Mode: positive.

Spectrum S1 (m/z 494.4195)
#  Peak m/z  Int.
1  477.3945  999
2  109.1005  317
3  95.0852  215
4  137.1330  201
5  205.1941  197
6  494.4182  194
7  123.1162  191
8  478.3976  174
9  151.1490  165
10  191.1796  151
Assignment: C30H56NO4+; most likely C30H52O4 as [M+NH4]+. No structure assigned. Eluted at 748 s.
Annotated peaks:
  m/z 95.0852 C7H11+
  m/z 109.1005 C8H13+
  m/z 137.1330 C10H17+
  m/z 191.1796 C14H23+
  m/z 205.1941 C15H25+
  m/z 477.3945 C30H53O4+
  m/z 494.4182 C30H56NO4+ precursor

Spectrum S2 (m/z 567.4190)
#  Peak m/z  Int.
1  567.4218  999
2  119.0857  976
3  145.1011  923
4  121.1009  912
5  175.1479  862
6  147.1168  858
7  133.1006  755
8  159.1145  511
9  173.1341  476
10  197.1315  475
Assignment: Small ions: 147.1168 C11H15+, 145.1011 C11H13+, 119.0857 C9H11+. Eluted at 748 s.

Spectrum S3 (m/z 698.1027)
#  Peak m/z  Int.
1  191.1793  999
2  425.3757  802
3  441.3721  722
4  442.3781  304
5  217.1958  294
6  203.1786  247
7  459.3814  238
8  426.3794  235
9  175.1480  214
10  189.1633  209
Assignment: No annotation. Eluted at 748 s.

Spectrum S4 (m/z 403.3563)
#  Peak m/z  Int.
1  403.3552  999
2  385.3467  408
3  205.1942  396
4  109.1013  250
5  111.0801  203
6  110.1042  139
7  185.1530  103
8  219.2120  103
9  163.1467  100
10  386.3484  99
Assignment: C27H47O2+; most likely C27H46O2 as [M+H]+. No structure assigned. Eluted at 749 s.
Annotated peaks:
  m/z 109.1013 C8H13+
  m/z 111.0801 C7H11O+
  m/z 185.1530 C11H21O2+
  m/z 205.1942 C15H25+
  m/z 385.3467 C27H45O+
  m/z 403.3552 C27H47O2+ precursor

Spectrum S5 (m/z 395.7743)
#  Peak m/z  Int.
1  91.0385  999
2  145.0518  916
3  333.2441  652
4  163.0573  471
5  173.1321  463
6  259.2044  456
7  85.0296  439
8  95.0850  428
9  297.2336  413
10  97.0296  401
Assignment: Small ions: 173.1321 C13H17+, 95.0850 C7H11+, 91.0385 C3H7O3+. Eluted at 751 s.

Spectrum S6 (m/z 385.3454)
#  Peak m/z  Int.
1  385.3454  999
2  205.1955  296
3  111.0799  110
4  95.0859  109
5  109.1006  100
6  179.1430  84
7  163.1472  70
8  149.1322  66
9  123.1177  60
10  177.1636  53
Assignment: C27H45O+; most likely C27H44O as [M+H]+. No structure assigned. Eluted at 755 s.
Annotated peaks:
  m/z 95.0859 C7H11+
  m/z 109.1006 C8H13+
  m/z 111.0799 C7H11O+
  m/z 163.1472 C12H19+
  m/z 177.1636 C13H21+
  m/z 179.1430 C12H19O+
  m/z 205.1955 C15H25+
  m/z 385.3454 C27H45O+ precursor

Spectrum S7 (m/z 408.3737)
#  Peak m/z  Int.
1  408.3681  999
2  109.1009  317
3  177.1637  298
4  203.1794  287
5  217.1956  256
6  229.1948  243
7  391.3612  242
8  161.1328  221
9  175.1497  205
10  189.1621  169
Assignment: Small ions: 109.1009 C8H13+. Eluted at 756 s.

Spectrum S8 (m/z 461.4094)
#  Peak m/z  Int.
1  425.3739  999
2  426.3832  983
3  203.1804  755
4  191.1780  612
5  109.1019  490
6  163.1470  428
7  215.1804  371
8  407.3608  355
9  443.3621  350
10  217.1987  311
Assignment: Small ions: 163.1470 C12H19+. Eluted at 757 s.

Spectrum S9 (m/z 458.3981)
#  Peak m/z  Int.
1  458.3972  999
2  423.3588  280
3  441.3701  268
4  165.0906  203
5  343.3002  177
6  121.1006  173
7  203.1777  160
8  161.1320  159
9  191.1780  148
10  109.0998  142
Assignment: Composition C30H52NO2+; not identified further. Eluted at 759 s.

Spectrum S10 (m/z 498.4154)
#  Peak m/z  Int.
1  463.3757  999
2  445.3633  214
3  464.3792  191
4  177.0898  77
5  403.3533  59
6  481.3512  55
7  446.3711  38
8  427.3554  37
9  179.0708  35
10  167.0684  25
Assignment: C29H56NO5+; most likely C29H52O5 as [M+NH4]+. No structure assigned. This scan alone may not settle the call. Eluted at 762 s.
Annotated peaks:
  m/z 177.0898 C11H13O2+
  m/z 463.3757 C29H51O4+

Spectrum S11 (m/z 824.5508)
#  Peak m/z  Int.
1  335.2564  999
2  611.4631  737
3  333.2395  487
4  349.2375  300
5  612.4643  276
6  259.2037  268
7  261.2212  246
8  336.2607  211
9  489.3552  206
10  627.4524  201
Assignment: No confident match or formula. Eluted at 764 s.

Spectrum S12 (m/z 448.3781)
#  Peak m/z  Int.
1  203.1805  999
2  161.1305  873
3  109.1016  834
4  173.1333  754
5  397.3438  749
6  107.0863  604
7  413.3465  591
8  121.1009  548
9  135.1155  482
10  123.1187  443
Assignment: Composition C28H50NO3+; not identified further. This scan alone may not settle the call. Eluted at 765 s.

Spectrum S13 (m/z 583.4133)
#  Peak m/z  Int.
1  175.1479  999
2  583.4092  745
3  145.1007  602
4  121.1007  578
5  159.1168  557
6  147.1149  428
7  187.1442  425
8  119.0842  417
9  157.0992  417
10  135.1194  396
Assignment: Small ions: 159.1168 C12H15+, 145.1007 C11H13+. Eluted at 767 s.

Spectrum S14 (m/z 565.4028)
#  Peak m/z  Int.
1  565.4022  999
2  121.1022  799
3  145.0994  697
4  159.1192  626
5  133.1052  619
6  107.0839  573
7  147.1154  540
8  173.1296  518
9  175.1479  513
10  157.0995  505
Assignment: Composition C40H53O2+; not identified further. This ion alone may not settle the call. Eluted at 767 s.

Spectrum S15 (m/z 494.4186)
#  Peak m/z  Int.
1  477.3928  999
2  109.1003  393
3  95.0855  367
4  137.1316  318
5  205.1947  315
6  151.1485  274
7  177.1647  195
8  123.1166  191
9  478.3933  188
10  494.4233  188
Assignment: C30H56NO4+; most likely C30H52O4 as [M+NH4]+. No structure assigned. Eluted at 770 s.
Annotated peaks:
  m/z 95.0855 C7H11+
  m/z 109.1003 C8H13+
  m/z 137.1316 C10H17+
  m/z 151.1485 C11H19+
  m/z 205.1947 C15H25+
  m/z 477.3928 C30H53O4+
  m/z 494.4233 C30H56NO4+ precursor

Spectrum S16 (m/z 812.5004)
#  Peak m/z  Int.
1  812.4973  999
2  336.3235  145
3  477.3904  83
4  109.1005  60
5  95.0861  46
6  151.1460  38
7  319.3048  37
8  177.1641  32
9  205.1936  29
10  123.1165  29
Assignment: Small ions: 109.1005 C8H13+. Eluted at 775 s.

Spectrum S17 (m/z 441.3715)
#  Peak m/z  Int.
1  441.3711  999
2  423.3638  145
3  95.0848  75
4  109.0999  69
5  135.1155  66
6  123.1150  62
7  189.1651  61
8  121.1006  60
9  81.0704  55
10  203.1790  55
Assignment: Composition C30H49O2+; not identified further. Eluted at 776 s.

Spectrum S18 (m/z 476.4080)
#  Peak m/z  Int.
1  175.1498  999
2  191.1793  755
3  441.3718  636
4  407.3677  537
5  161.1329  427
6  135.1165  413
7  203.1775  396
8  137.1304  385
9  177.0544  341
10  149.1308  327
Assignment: Composition C30H54NO3+; not identified further. This scan alone may not settle the call. Eluted at 777 s.

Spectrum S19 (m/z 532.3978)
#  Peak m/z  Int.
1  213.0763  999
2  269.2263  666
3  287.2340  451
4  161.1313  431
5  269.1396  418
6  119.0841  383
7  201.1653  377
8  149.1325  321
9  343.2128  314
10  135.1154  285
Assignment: Composition C32H54NO5+; not identified further. Eluted at 778 s.

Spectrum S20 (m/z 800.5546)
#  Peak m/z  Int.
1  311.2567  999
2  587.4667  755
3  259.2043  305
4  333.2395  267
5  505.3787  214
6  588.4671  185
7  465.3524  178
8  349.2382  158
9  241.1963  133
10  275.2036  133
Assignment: Unknown. Eluted at 781 s.

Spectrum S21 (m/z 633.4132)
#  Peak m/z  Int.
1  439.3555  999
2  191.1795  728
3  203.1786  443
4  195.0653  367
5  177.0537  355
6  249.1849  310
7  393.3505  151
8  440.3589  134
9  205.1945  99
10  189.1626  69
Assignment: Tentatively COc1cc(C=CC(=O)OC2CCC3(C)C(CCC4(C)C3CC=C3C5CC(C)(C)CCC5(C(=O)O)CCC34C)C2(C)C)ccc1O or a related isomer (C40H56O6, [M+H]+). Eluted at 783 s.
Annotated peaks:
  m/z 177.0537 C10H9O3+
  m/z 189.1626 C14H21+
  m/z 191.1795 C14H23+
  m/z 195.0653 C10H11O4+
  m/z 203.1786 C15H23+
  m/z 205.1945 C15H25+
  m/z 249.1849 C16H25O2+
  m/z 393.3505 C29H45+
  m/z 439.3555 C30H47O2+

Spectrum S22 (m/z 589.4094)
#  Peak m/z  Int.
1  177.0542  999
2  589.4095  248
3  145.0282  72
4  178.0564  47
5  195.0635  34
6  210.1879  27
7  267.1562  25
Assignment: Best ion formula, uncertain: C35H57O7+. Eluted at 789 s.
Annotated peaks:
  m/z 145.0282 C9H5O2+
  m/z 177.0542 C10H9O3+
  m/z 589.4095 C35H57O7+ precursor

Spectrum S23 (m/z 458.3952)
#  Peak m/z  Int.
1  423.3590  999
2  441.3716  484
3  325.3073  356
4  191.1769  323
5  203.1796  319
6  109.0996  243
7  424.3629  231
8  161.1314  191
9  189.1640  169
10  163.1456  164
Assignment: No confident match or formula. Eluted at 790 s.

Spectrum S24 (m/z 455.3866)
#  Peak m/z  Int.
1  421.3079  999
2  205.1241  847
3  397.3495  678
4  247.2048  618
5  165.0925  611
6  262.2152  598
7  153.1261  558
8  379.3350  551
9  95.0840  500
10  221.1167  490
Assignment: Best ion formula, uncertain: C31H51O2+. This scan alone may not settle the call. Eluted at 791 s.

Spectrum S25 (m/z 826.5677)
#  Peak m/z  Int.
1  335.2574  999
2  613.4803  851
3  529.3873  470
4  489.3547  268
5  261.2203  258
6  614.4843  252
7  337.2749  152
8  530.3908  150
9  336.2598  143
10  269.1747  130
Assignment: Unassigned. Eluted at 792 s.

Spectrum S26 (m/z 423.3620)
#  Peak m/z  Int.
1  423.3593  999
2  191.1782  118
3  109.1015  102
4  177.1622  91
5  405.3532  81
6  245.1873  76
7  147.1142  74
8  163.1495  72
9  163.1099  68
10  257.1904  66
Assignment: Composition C30H47O+; not identified further. Eluted at 794 s.

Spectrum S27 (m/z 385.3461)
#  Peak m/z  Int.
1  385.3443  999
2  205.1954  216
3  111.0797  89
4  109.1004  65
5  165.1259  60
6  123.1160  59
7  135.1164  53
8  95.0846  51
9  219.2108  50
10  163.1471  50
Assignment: Best ion formula, uncertain: C27H45O+. Eluted at 796 s.
Annotated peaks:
  m/z 95.0846 C7H11+
  m/z 109.1004 C8H13+
  m/z 111.0797 C7H11O+
  m/z 163.1471 C12H19+
  m/z 205.1954 C15H25+
  m/z 219.2108 C16H27+
  m/z 385.3443 C27H45O+ precursor

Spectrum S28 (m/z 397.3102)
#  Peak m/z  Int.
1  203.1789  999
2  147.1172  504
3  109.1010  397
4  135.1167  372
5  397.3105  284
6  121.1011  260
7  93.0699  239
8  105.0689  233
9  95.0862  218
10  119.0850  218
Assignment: Tentatively delta-Tocotrienol, CC(C)=CCCC(C)=CCCC(C)=CCCC1(C)CCc2cc(O)cc(C)c2O1 (C27H40O2, [M+H]+). This scan alone may not settle the call. Eluted at 796 s.
Annotated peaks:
  m/z 93.0699 C7H9+
  m/z 95.0862 C7H11+
  m/z 105.0689 C8H9+
  m/z 109.1010 C8H13+
  m/z 119.0850 C9H11+
  m/z 147.1172 C11H15+
  m/z 203.1789 C15H23+
  m/z 397.3105 C27H41O2+ precursor
Possible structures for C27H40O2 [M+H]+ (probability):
  delta-Tocotrienol, CC(C)=CCCC(C)=CCCC(C)=CCCC1(C)CCc2cc(O)cc(C)c2O1: 51%
  CC(C)=CCCC(C)=CCCC(C)=CCC1(C)CCc2c(C)c(O)cc(C)c2O1: 6%
  CC(C)=CCCC(C)=CCCC(C)=CCCC1(C)CCc2c(ccc(O)c2C)O1: 4%
  none of these: 39%

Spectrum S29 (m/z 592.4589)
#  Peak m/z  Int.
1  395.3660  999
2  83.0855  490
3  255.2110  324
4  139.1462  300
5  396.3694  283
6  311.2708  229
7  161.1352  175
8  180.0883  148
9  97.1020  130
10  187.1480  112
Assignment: Small ions: 83.0855 C6H11+. Eluted at 797 s.

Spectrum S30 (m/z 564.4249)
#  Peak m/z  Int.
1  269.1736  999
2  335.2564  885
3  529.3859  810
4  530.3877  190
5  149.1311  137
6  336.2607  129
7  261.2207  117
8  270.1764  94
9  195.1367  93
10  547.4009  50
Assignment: Best ion formula, uncertain: C33H58NO6+. Eluted at 797 s.
Annotated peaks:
  m/z 195.1367 C12H19O2+
  m/z 261.2207 C18H29O+
  m/z 269.1736 C15H25O4+
  m/z 335.2564 C21H35O3+
  m/z 529.3859 C33H53O5+

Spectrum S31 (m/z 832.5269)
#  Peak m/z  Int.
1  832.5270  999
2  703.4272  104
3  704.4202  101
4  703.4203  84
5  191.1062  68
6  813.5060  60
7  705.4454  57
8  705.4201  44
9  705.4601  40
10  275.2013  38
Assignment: Unknown. Eluted at 799 s.

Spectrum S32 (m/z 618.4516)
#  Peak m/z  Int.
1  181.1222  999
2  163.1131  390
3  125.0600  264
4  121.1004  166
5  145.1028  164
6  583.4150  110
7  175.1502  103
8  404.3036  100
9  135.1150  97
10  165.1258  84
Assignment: Best ion formula, uncertain: C40H60NO4+. This scan alone may not settle the call. Eluted at 801 s.
Annotated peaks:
  m/z 125.0600 C7H9O2+
  m/z 181.1222 C11H17O2+
  m/z 583.4150 C40H55O3+

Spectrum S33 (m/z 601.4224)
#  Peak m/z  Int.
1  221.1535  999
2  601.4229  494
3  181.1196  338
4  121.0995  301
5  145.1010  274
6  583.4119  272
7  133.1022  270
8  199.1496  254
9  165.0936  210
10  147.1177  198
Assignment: Best ion formula, uncertain: C40H57O4+. The call may need more than this one scan. Eluted at 802 s.

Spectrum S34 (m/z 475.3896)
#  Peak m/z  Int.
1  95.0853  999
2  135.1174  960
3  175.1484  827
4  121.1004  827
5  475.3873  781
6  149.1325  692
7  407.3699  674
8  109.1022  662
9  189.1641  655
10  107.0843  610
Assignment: Best ion formula, uncertain: C29H51N2O3+. Eluted at 803 s.
Annotated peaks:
  m/z 95.0853 C7H11+
  m/z 107.0843 C8H11+
  m/z 175.1484 C13H19+
  m/z 189.1641 C14H21+
  m/z 475.3873 C29H51N2O3+ precursor
Possible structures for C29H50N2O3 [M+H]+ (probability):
  CCC1C(O)C2C3CCC(C(C)CCNC(=O)NC4CC4)C3(C)CCC2C2(C)CCC(O)CC12: 37%
  none of these: 63%

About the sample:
Species: Euphorbia hirta
Mass spectrometer: Maxis II q-TOF
Preparation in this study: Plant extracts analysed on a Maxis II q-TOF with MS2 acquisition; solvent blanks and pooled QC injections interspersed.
Title: Various plant parts
Repository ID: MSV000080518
